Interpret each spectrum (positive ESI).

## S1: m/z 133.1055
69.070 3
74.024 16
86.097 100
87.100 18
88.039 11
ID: Tentatively Leucine, CC(C)CC(N)C(=O)O or a related isomer (C6H13NO2, [M+H]+). The selected precursor is its M+1 isotope peak. (p = 0.51). RT 0.4 min.

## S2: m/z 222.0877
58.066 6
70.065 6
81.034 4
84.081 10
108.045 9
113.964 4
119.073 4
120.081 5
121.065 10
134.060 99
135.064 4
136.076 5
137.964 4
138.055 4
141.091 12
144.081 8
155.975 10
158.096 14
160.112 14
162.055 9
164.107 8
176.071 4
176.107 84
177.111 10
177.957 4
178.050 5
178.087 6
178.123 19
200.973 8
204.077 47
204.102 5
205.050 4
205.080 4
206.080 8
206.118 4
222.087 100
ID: Best ion formula, uncertain: C10H12N3O3+. RT 0.8 min.

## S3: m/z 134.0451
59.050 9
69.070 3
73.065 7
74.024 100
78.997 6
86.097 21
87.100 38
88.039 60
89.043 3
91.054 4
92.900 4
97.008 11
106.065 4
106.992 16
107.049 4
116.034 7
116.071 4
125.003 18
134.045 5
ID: Tentatively Aspartic acid, NC(CC(=O)O)C(=O)O (C4H7NO4, [M+H]+). (p = 0.60). RT 1.5 min.
Peaks: 59.050 = C3H7O+ loss of CHNO3; 74.024 = C2H4NO2+ loss of C2H4O2; 88.039 = C3H6NO2+ loss of CH2O2; 116.034 = C4H6NO3+ loss of H2O; 134.045 = precursor
Possible structures for C4H7NO4 [M+H]+ (probability): 60% Aspartic acid, NC(CC(=O)O)C(=O)O; 40% other

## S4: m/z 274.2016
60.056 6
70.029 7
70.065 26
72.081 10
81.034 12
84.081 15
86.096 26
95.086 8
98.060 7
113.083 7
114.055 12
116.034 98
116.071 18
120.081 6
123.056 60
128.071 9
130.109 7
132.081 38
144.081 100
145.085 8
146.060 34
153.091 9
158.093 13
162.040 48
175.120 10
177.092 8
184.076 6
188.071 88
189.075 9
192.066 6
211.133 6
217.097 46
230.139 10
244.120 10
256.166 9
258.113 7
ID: Best ion formula, uncertain: C14H28NO4+. This scan alone may not settle the call. (p = 0.72). RT 2.1 min.
Peaks: 70.029 = C3H4NO+; 70.065 = C4H8N+; 72.081 = C4H10N+; 81.034 = C5H5O+; 84.081 = C5H10N+; 86.096 = C5H12N+; 95.086 = C7H11+; 98.060 = C5H8NO+; 114.055 = C5H8NO2+; 116.034 = C4H6NO3+; 116.071 = C5H10NO2+; 120.081 = C8H10N+; 128.071 = C6H10NO2+; 132.081 = C9H10N+; 144.081 = C10H10N+; 211.133 = C12H19O3+ loss of C2H9NO; 230.139 = C11H20NO4+ loss of C3H8

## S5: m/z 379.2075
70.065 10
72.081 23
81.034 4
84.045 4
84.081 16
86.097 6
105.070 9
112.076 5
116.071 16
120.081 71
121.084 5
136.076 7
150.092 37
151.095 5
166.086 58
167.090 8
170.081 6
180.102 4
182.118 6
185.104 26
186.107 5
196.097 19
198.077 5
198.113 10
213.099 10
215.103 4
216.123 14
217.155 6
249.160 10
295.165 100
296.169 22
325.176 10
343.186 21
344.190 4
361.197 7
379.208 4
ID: Likely formula C16H30N2O8 ([M+H]+, ion C16H31N2O8+). This scan alone may not settle the call. (p = 0.80). RT 0.5 min.
Peaks: 70.065 = C4H8N+; 72.081 = C4H10N+; 81.034 = C5H5O+; 84.045 = C4H6NO+; 84.081 = C5H10N+; 86.097 = C5H12N+; 105.070 = C8H9+; 112.076 = C6H10NO+; 116.071 = C5H10NO2+; 120.081 = C8H10N+; 136.076 = C8H10NO+; 150.092 = C9H12NO+; 166.086 = C9H12NO2+; 170.081 = C8H12NO3+; 180.102 = C10H14NO2+; 182.118 = C10H16NO2+; 196.097 = C10H14NO3+; 198.077 = C9H12NO4+; 198.113 = C10H16NO3+; 215.103 = C9H15N2O4+; 216.123 = C10H18NO4+; 217.155 = C10H21N2O3+; 249.160 = C14H21N2O2+; 295.165 = C15H23N2O4+ loss of CH8O4; 325.176 = C16H25N2O5+ loss of 3 H2O; 343.186 = C16H27N2O6+ loss of 2 H2O; 361.197 = C16H29N2O7+ loss of H2O; 379.208 = precursor

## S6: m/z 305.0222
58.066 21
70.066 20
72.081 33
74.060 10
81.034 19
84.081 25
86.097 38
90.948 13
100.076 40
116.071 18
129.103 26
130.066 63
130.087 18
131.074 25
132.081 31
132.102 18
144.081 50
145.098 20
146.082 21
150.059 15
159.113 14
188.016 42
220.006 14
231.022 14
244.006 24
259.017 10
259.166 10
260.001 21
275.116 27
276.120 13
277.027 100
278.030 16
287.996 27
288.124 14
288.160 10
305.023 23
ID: Losses from the precursor: NH3 to 287.996, CO to 277.027, CH3NO to 260.001, C2H2O3 to 231.022. Small ions: 130.066 C9H8N+, 100.076 C5H10NO+, 86.097 C5H12N+, 84.081 C5H10N+, 81.034 C5H5O+, 74.060 C3H8NO+, 72.081 C4H10N+, 70.066 C4H8N+, 58.066 C3H8N+. Candidate ion formulas, none certain: C8H16Cl2N2O4P+, score 0.10. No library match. RT 1.0 min.

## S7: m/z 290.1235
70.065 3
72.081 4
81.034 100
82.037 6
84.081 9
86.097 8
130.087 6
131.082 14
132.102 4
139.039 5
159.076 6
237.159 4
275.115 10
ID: Likely formula C12H16O7 ([M+NH4]+, ion C12H20NO7+). (p = 0.71). RT 0.8 min.
Peaks: 81.034 = C5H5O+; 139.039 = C7H7O3+

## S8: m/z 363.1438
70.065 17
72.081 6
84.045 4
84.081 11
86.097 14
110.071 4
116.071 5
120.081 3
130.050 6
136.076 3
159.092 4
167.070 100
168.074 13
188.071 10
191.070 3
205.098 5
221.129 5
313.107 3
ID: Small ions: 130.050 C5H8NO3+, 86.097 C5H12N+, 84.081 C5H10N+, 72.081 C4H10N+, 70.065 C4H8N+. No confident formula. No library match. RT 2.2 min.

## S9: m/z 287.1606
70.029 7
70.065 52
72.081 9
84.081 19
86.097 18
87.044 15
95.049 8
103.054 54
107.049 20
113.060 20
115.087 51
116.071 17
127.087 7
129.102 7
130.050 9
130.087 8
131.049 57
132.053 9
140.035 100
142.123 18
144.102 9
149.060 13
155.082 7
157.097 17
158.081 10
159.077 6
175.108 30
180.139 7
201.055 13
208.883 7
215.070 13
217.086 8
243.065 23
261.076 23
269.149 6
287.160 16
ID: Best ion formula, uncertain: C13H23N2O5+. (p = 0.53). RT 1.4 min.
Peaks: 70.029 = C3H4NO+; 70.065 = C4H8N+; 72.081 = C4H10N+; 84.081 = C5H10N+; 86.097 = C5H12N+; 87.044 = C4H7O2+; 95.049 = C6H7O+; 103.054 = C8H7+; 107.049 = C7H7O+; 113.060 = C6H9O2+; 115.087 = C5H11N2O+; 116.071 = C5H10NO2+; 127.087 = C6H11N2O+; 129.102 = C6H13N2O+; 130.050 = C5H8NO3+; 130.087 = C6H12NO2+; 131.049 = C9H7O+; 140.035 = C6H6NO3+; 142.123 = C8H16NO+; 144.102 = C7H14NO2+; 149.060 = C9H9O2+; 155.082 = C7H11N2O2+; 157.097 = C7H13N2O2+; 158.081 = C7H12NO3+; 159.077 = C6H11N2O3+; 175.108 = C7H15N2O3+; 180.139 = C11H18NO+; 269.149 = C13H21N2O4+ loss of H2O; 287.160 = precursor

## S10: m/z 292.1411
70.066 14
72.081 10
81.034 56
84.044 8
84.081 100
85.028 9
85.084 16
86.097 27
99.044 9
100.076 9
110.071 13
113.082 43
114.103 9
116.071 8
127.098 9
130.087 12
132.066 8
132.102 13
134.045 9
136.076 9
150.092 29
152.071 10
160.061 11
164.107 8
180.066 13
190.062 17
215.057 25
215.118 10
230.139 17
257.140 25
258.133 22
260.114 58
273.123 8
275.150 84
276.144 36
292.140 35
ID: Losses from the precursor: CH4O to 260.114. Small ions: 164.107 C10H14NO+, 160.061 C6H10NO4+, 150.092 C9H12NO+, 136.076 C8H10NO+, 132.102 C6H14NO2+, 132.066 C5H10NO3+, 130.087 C6H12NO2+, 127.098 C5H11N4+, 116.071 C5H10NO2+, 114.103 C5H12N3+, 113.082 C4H9N4+, 110.071 C5H8N3+, 100.076 C5H10NO+, 99.044 C5H7O2+, 86.097 C5H12N+, 85.028 C4H5O2+, 84.081 C5H10N+, 84.044 C4H6NO+, 81.034 C5H5O+, 72.081 C4H10N+, 70.066 C4H8N+. No confident formula. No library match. RT 0.7 min.

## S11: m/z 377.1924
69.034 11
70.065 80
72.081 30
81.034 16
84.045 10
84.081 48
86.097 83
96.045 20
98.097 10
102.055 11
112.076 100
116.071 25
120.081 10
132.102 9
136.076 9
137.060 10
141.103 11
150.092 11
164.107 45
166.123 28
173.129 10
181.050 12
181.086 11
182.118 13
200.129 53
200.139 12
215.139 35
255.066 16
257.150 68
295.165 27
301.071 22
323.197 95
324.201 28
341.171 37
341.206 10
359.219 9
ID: Likely formula C16H28N2O8 ([M+H]+, ion C16H29N2O8+). (p = 0.71). RT 2.1 min.
Peaks: 69.034 = C4H5O+; 70.065 = C4H8N+; 72.081 = C4H10N+; 81.034 = C5H5O+; 84.045 = C4H6NO+; 84.081 = C5H10N+; 86.097 = C5H12N+; 96.045 = C5H6NO+; 98.097 = C6H12N+; 102.055 = C4H8NO2+; 112.076 = C6H10NO+; 116.071 = C5H10NO2+; 120.081 = C8H10N+; 132.102 = C6H14NO2+; 136.076 = C8H10NO+; 137.060 = C8H9O2+; 141.103 = C7H13N2O+; 150.092 = C9H12NO+; 164.107 = C10H14NO+; 166.123 = C10H16NO+; 173.129 = C8H17N2O2+; 181.050 = C9H9O4+; 181.086 = C10H13O3+; 182.118 = C10H16NO2+; 200.129 = C10H18NO3+; 215.139 = C10H19N2O3+; 257.150 = C12H21N2O4+; 295.165 = C15H23N2O4+ loss of CH6O4; 341.171 = C16H25N2O6+ loss of 2 H2O

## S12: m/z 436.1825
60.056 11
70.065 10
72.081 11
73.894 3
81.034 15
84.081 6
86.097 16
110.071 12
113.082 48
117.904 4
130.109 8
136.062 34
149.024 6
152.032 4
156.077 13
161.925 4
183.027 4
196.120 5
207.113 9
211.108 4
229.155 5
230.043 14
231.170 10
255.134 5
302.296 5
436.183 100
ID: Small ions: 156.077 C6H10N3O2+, 136.062 C5H6N5+, 113.082 C4H9N4+, 110.071 C5H8N3+, 86.097 C5H12N+, 84.081 C5H10N+, 81.034 C5H5O+, 72.081 C4H10N+, 70.065 C4H8N+. Candidate ion formulas, none certain: C19H26N5O7+, score 0.17. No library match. RT 0.8 min.

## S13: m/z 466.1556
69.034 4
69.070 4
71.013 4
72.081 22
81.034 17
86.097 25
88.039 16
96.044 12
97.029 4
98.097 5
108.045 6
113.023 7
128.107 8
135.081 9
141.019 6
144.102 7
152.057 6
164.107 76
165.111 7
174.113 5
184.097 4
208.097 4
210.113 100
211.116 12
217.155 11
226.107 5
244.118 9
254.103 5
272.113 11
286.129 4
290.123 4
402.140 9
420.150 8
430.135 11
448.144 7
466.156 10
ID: Best ion formula, uncertain: C18H28NO13+. (p = 0.69). RT 0.4 min.
Peaks: 69.070 = C5H9+; 72.081 = C4H10N+; 81.034 = C5H5O+; 86.097 = C5H12N+; 88.039 = C3H6NO2+; 96.044 = C5H6NO+; 97.029 = C5H5O2+; 98.097 = C6H12N+; 108.045 = C6H6NO+; 113.023 = C5H5O3+; 128.107 = C7H14NO+; 135.081 = C9H11O+; 141.019 = C6H5O4+; 144.102 = C7H14NO2+; 164.107 = C10H14NO+; 174.113 = C8H16NO3+; 208.097 = C11H14NO3+; 210.113 = C11H16NO3+; 226.107 = C11H16NO4+; 244.118 = C11H18NO5+; 254.103 = C12H16NO5+; 272.113 = C12H18NO6+; 286.129 = C13H20NO6+; 402.140 = C17H24NO10+ loss of CH2O2 + H2O; 420.150 = C17H26NO11+ loss of CH2O2; 430.135 = C18H24NO11+ loss of 2 H2O; 448.144 = C18H26NO12+ loss of H2O; 466.156 = precursor

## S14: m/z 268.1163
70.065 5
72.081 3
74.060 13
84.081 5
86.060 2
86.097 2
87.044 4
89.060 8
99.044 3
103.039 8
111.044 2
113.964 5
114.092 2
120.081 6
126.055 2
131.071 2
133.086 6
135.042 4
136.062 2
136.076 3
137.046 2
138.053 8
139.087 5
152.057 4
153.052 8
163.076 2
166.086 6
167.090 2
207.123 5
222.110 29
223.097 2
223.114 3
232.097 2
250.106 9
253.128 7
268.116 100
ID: Likely formula C11H19NO5 ([M+Na]+, ion C11H19NNaO5+). This ion alone may not settle the call. (p = 0.85). RT 1.1 min.
Peaks: 70.065 = C4H8N+; 72.081 = C4H10N+; 74.060 = C3H8NO+; 84.081 = C5H10N+; 86.060 = C4H8NO+; 86.097 = C5H12N+; 87.044 = C4H7O2+; 89.060 = C4H9O2+; 99.044 = C5H7O2+; 103.039 = C4H7O3+; 111.044 = C6H7O2+; 114.092 = C6H12NO+; 120.081 = C8H10N+; 126.055 = C6H8NO2+; 131.071 = C6H11O3+; 133.086 = C6H13O3+; 135.042 = C6H8NaO2+; 136.076 = C8H10NO+; 138.053 = C5H9NNaO2+; 153.052 = C6H10NaO3+; 163.076 = C10H11O2+; 166.086 = C9H12NO2+; 222.110 = C10H17NNaO3+ loss of CH2O2; 250.106 = C11H17NNaO4+ loss of H2O; 268.116 = precursor

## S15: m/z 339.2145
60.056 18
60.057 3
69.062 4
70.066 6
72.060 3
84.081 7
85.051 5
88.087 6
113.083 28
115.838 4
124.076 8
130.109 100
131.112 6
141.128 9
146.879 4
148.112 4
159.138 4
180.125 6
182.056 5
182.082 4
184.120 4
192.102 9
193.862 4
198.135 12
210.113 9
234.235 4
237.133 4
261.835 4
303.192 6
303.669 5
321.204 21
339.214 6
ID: Losses from the precursor: H2O to 321.204. Candidate ion formulas, none certain: C15H27N6O3+, score 0.57. Top candidate: [M+H]+ of C15H26N6O3. Under C15H27N6O3+: assigned ions: 321.204 C15H25N6O2+, 210.113 C11H16NO3+, 198.135 C8H16N5O+, 192.102 C11H14NO2+, 184.120 C7H14N5O+, 182.082 C9H12NO3+, 182.056 C7H8N3O3+, 180.125 C8H14N5+, 148.112 C10H14N+, 141.128 C9H17O+, 124.076 C7H10NO+, 113.083 C4H9N4+, 88.087 C3H10N3+, 84.081 C5H10N+, 70.066 C4H8N+. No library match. RT 1.6 min.

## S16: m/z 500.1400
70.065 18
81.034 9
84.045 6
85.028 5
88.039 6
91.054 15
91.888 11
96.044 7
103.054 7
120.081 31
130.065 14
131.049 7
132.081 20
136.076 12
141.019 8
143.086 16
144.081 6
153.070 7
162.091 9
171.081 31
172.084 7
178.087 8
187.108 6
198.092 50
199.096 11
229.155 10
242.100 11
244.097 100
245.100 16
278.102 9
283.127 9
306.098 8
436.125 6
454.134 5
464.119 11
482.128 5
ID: Likely formula C21H25NO13 ([M+H]+, ion C21H26NO13+). (p = 0.71). RT 0.6 min.
Peaks: 70.065 = C4H8N+; 81.034 = C5H5O+; 84.045 = C4H6NO+; 85.028 = C4H5O2+; 88.039 = C3H6NO2+; 91.054 = C7H7+; 96.044 = C5H6NO+; 103.054 = C8H7+; 120.081 = C8H10N+; 130.065 = C9H8N+; 131.049 = C9H7O+; 132.081 = C9H10N+; 136.076 = C8H10NO+; 141.019 = C6H5O4+; 143.086 = C11H11+; 144.081 = C10H10N+; 153.070 = C12H9+; 162.091 = C10H12NO+; 171.081 = C12H11O+; 178.087 = C10H12NO2+; 198.092 = C13H12NO+; 244.097 = C14H14NO3+; 278.102 = C14H16NO5+; 306.098 = C15H16NO6+; 436.125 = C20H22NO10+ loss of CH2O2 + H2O; 454.134 = C20H24NO11+ loss of CH2O2; 464.119 = C21H22NO11+ loss of 2 H2O

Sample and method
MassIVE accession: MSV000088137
